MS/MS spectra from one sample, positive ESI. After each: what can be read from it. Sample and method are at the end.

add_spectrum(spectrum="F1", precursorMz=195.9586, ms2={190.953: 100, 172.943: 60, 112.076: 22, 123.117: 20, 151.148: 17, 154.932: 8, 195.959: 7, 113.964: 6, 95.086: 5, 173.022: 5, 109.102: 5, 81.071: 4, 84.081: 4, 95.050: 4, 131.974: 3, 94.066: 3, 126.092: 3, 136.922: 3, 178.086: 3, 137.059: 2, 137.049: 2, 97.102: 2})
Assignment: Unknown. Observed at 45 s.

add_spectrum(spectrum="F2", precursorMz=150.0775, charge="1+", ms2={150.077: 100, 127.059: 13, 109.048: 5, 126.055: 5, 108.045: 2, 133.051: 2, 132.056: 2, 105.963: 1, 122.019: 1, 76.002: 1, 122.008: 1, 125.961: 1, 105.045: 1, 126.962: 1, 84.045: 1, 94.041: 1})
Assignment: Best ion formula, uncertain: C6H8N5+. Observed at 67 s.

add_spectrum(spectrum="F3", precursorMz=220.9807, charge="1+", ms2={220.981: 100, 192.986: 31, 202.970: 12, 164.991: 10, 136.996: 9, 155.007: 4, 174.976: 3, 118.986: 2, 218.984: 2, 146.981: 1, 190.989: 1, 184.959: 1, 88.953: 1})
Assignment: Reads as inorganic or metal-containing ion. Estimated probability 0.80. Observed at 51 s.

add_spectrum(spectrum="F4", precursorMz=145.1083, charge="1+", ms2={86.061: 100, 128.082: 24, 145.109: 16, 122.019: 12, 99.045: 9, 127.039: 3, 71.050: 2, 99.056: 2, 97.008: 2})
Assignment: Likely 4-guanidinobutanamide, NC(=O)CCCN=C(N)N (C5H12N4O, [M+H]+). Estimated probability 0.79. Observed at 63 s.
Candidates for C5H12N4O [M+H]+, with the chance of each: 4-guanidinobutanamide, NC(=O)CCCN=C(N)N, p=0.79; other, p=0.21
Fragment ions: m/z 86.061 C4H8NO+ from *CCCC(N)=O; m/z 128.082 C5H10N3O+ loss of NH3; m/z 145.109 C5H13N4O+ precursor

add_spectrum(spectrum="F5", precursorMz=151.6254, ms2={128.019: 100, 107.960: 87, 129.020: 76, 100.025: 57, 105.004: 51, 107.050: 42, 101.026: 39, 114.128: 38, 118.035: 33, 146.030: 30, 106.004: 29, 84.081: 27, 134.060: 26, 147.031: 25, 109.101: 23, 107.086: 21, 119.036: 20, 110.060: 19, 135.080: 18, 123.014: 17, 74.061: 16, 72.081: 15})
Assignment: No confident match or formula. Observed at 60 s.

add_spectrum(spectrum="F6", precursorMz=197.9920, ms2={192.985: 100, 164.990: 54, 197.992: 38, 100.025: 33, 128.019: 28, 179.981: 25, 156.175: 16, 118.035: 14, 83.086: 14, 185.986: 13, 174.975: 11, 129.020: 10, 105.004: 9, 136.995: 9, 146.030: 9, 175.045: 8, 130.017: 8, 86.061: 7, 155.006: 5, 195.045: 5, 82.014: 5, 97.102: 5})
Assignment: Losses from the precursor: SO3 to 118.035. Observed at 49 s.

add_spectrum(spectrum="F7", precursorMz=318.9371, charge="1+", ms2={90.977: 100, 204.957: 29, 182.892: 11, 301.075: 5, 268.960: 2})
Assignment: Reads as inorganic or metal-containing ion. Estimated probability 0.80. Observed at 56 s.

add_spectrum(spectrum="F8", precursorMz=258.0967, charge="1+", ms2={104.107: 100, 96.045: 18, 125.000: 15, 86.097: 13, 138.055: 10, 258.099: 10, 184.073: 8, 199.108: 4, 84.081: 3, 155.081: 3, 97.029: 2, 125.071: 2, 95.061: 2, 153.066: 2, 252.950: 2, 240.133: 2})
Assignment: Best ion formula, uncertain: C11H16NO6+. Another ion of the same compound would help confirm this. Observed at 66 s.

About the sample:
Organism or sample type: Streptomyces scabies
Acquired on: Q Exactive
Run details: extract: methanol; medium: YMS; genotype: wild type
Data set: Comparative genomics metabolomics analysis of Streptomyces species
